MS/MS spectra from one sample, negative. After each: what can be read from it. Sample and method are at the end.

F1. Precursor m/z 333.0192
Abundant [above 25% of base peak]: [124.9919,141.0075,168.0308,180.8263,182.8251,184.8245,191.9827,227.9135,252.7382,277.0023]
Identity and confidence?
Best ion formula, uncertain: C9H18BrO8-. A better scan would help confirm this. Some main peaks are unassigned, so the spectrum may be mixed. tR 26 s.

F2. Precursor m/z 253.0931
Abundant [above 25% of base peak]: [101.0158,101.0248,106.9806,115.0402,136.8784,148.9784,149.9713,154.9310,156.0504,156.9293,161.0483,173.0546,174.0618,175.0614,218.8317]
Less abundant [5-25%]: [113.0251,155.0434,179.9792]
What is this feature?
Best ion formula, uncertain: C9H17O8-. Some main peaks are unassigned, so the spectrum may be mixed. tR 27 s.

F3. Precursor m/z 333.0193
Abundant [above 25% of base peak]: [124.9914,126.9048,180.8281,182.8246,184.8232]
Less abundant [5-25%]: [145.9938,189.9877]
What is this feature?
Reads as inorganic or metal-containing ion. Estimated probability 0.80. tR 28 s.

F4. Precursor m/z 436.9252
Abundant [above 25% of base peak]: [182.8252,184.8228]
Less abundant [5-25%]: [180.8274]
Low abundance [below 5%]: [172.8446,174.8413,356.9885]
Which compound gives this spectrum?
Reads as inorganic or metal-containing ion. Estimated probability 0.80. tR 29 s.

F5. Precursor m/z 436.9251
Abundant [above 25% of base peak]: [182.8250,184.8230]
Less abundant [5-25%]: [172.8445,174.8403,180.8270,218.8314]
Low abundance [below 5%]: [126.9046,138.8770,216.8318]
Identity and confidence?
Reads as inorganic or metal-containing ion. Estimated probability 0.80. tR 31 s.

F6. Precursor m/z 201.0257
Abundant [above 25% of base peak]: [113.0454,157.0363 [C4H5N4O3- (loss of CO2)]]
Less abundant [5-25%]: [142.9654,158.0299]
Which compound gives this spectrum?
Best ion formula, uncertain: C5H5N4O5-. A better scan would help confirm this. Estimated probability 0.74. tR 33 s.

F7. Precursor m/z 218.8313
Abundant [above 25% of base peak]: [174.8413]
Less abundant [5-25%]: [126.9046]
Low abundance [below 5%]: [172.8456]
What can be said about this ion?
Reads as inorganic or metal-containing ion. Estimated probability 0.80. tR 33 s.

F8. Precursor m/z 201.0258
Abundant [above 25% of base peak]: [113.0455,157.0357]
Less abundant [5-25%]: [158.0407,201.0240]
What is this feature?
Best ion formula, uncertain: C5H5N4O5-. A better scan would help confirm this. tR 34 s.

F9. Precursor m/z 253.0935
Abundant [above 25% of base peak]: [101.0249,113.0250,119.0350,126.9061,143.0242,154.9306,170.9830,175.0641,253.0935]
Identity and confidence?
Composition C9H17O8-; not identified further. A better scan would help confirm this. tR 35 s.

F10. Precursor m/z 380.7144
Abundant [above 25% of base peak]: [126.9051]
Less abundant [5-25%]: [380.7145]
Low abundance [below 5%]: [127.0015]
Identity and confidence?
Reads as inorganic or metal-containing ion. A better scan would help confirm this. Estimated probability 0.78. tR 35 s.

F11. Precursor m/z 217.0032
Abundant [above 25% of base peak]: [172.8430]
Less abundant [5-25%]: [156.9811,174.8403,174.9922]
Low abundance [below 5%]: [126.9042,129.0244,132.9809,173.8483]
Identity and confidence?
Reads as inorganic or metal-containing ion. Estimated probability 0.80. tR 37 s.

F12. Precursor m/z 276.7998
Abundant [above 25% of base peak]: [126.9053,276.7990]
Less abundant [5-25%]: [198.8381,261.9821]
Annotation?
Reads as inorganic or metal-containing ion. A better scan would help confirm this. Estimated probability 0.78. tR 37 s.

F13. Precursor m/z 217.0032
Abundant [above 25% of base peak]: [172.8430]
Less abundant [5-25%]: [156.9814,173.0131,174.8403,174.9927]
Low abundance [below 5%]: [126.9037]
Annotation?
Reads as inorganic or metal-containing ion. Estimated probability 0.80. tR 38 s.

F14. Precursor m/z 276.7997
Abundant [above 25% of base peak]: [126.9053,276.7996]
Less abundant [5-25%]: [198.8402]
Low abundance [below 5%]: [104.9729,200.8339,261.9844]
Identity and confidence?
Reads as inorganic or metal-containing ion. A better scan would help confirm this. Estimated probability 0.78. tR 38 s.

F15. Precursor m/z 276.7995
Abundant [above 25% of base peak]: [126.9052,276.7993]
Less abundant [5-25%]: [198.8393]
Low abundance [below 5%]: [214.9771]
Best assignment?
Reads as inorganic or metal-containing ion. A better scan would help confirm this. Estimated probability 0.78. tR 40 s.

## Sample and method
Sample origin: Asparagopsis taxiformis
Instrument: Bruker timsTOF
Study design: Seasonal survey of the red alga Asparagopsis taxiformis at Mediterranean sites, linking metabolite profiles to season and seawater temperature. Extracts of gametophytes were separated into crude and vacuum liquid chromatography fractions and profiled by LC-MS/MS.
Time: Winter
Sampling year: 2021
Material: gametophyte thalli
Extract: crude extract
Title: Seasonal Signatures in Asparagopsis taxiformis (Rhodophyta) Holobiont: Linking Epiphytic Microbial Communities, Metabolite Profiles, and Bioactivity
